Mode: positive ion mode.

{"Title": 1, "Precursor": 723.4941, "Mz": [723.4936,721.4796,601.5187,600.5069,599.5034,598.4879,597.4861,596.4754,595.4719,576.5104,575.5033,573.4819,551.5049,467.2528,337.2739,263.2370,261.2215,183.0419,167.0083,148.9968,123.1166,95.0857], "intensity": [49,34,21,32,87,46,100,22,49,8,21,15,15,12,18,16,9,13,9,96,9,10], "ion": ["C41H72O8P+ precursor","","C39H69O4+ loss of C2H3O4P","","C39H67O4+ loss of C2H5O4P","","","","","","C37H67O4+ loss of C4H5O4P","","C35H67O4+ loss of C6H5O4P","","C21H37O3+","C18H31O+","C18H29O+","C5H12O5P+","","","C9H15+","C7H11+"]}
Call: Tentative composition C41H72O8P+. This ion alone may not settle the call. Elutes at 532 s.

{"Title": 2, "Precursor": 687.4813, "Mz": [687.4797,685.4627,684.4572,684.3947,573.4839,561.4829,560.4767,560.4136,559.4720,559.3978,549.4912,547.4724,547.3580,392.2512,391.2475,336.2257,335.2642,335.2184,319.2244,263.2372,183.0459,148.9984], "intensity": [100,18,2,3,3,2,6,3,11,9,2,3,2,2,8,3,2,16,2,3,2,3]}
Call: Formula: undetermined. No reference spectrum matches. Elutes at 535 s.

{"Title": 3, "Precursor": 639.3632, "Mz": [639.3662,531.3676,515.3596,514.3603,513.3554,492.3774,491.3708,467.2507,173.1169,167.0078,148.9972,109.0999], "intensity": [47,5,5,41,100,5,8,7,4,4,41,5], "ion": ["C32H57NaO9P+ precursor","","","","","","C28H52NaO5+ loss of C4H5O4P","","C9H17O3+","","C2H7NaO4P+",""]}
Call: Tentative composition C32H57NaO9P+. Elutes at 524 s.

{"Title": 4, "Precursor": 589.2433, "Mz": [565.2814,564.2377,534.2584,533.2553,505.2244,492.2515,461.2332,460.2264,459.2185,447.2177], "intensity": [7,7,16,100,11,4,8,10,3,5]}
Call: Candidate ion formulas, none certain: C34H37O9+ 0.61. If right, neutral C34H36O9, [M+H]+. Under C34H37O9+: assigned ions: 533.2553 C32H37O7+, 505.2244 C30H33O7+, 461.2332 C29H33O5+, 447.2177 C28H31O5+. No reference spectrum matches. Elutes at 529 s.

{"Title": 5, "Precursor": 685.4824, "Mz": [683.4504,683.3939,561.4824,560.4766,559.4713,511.3955,335.2523,317.2430,313.2816,299.2585,261.2213,225.2221,183.0405,155.0112,137.1316,133.1024,121.1009,107.0860,93.0706], "intensity": [5,4,8,39,100,7,7,5,4,5,7,7,11,6,4,5,5,4,6], "ion": ["","","","","C36H63O4+ loss of C2H7O4P","","","","","C18H35O3+","C18H29O+","C15H29O+","","C3H8O5P+","","","C9H13+","C8H11+","C7H9+"]}
Call: [M+H]+ of C38H69O8P; a weak lead is CCC=CCC=CCC=CCCCCCCCC(=O)OC(COC(=O)CCCCCCCCCCCCCC)COP(=O)(O)OCC or something close to it. Class: Glycerophospholipids. Elutes at 504 s.
Possible structures for C38H69O8P [M+H]+ (probability): CCC=CCC=CCC=CCCCCCCCC(=O)OC(COC(=O)CCCCCCCCCCCCCC)COP(=O)(O)OCC: 0.50; something else: 0.50

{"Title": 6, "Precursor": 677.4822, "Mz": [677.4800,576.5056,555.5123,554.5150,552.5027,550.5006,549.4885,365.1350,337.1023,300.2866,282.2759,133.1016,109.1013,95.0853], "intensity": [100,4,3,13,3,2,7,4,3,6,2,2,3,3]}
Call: Tentative composition C34H70NaO11+. This ion alone may not settle the call. Elutes at 507 s.

{"Title": 7, "Precursor": 674.4396, "Mz": [674.4339,575.5001,574.4913,573.4902,261.2167,185.0717,184.0730], "intensity": [11,4,5,14,5,4,100], "ion": ["C35H65NO9P+ precursor","","","","","","C5H15NO4P+"]}
Call: Tentative composition C35H65NO9P+. Class: Glycerophospholipids. Elutes at 463 s.

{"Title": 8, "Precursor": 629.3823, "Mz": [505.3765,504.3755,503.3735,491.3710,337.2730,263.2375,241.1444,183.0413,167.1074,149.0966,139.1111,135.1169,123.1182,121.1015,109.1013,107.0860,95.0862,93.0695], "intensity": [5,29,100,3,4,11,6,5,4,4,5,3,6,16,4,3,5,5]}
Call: Low-mass fragments fit 121.1015 C9H13+, 95.0862 C7H11+, 93.0695 C7H9+. Formula: undetermined. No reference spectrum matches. Elutes at 525 s.

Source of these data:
Source given for the study: food metagenome
MS platform: maXis
This injection: method: dilution 1x; material: raw english pea
Title: GFOP - subsets - Qemistree
